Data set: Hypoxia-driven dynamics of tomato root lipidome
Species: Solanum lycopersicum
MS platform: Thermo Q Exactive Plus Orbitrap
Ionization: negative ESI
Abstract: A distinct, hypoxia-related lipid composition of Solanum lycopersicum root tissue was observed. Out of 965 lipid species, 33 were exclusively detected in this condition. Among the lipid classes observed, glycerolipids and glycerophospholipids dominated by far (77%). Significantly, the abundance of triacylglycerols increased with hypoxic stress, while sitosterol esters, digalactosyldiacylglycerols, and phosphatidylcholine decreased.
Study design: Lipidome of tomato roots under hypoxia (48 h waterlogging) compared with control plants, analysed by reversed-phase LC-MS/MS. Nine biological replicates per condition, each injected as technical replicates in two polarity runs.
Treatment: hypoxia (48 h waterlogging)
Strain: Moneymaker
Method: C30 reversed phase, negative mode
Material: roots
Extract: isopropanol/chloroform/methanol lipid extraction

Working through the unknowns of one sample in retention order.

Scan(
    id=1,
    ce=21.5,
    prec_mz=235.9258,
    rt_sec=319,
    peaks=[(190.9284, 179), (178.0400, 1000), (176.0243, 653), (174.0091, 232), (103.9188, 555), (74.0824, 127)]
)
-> Reads as inorganic or metal-containing ion. A better scan would help confirm this.

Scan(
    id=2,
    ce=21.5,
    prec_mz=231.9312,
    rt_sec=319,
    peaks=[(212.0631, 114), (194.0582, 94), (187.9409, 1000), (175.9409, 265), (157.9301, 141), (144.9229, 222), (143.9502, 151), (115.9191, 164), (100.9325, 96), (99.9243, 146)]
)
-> Reads as inorganic or metal-containing ion.

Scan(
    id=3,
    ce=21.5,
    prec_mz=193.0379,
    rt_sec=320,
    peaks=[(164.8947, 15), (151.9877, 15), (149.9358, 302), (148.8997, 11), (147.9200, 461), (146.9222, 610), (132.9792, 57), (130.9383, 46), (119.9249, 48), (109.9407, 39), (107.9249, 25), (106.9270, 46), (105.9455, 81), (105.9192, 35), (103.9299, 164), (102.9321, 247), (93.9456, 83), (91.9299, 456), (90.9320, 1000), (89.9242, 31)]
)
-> Reads as inorganic or metal-containing ion. The spectrum may be mixed.

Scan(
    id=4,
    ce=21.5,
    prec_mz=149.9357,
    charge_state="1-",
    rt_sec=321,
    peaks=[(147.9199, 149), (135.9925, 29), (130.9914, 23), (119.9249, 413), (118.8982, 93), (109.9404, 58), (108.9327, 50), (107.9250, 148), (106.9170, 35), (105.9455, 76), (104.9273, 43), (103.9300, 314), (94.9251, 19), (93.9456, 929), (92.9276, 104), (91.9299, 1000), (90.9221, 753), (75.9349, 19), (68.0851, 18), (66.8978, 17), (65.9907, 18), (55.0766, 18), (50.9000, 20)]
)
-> Reads as inorganic or metal-containing ion.

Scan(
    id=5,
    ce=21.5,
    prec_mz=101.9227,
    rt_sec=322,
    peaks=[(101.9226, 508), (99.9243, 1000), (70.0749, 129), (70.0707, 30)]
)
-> Reads as inorganic or metal-containing ion. A better scan would help confirm this. The spectrum may be mixed.

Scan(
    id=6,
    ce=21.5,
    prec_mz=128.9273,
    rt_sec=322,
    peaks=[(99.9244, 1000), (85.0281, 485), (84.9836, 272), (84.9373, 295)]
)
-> Reads as inorganic or metal-containing ion. The spectrum may be mixed.

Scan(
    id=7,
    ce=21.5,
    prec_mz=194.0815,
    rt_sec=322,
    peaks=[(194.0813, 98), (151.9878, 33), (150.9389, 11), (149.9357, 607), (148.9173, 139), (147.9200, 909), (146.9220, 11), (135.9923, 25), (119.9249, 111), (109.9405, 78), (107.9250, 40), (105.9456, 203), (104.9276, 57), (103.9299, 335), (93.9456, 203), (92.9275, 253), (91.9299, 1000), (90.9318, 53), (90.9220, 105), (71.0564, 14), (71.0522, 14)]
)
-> Reads as inorganic or metal-containing ion. The spectrum may be mixed.

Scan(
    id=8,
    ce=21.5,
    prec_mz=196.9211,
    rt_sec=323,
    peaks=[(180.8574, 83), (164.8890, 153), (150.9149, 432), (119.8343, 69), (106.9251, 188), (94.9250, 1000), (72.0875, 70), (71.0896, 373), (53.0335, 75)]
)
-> Reads as inorganic or metal-containing ion.
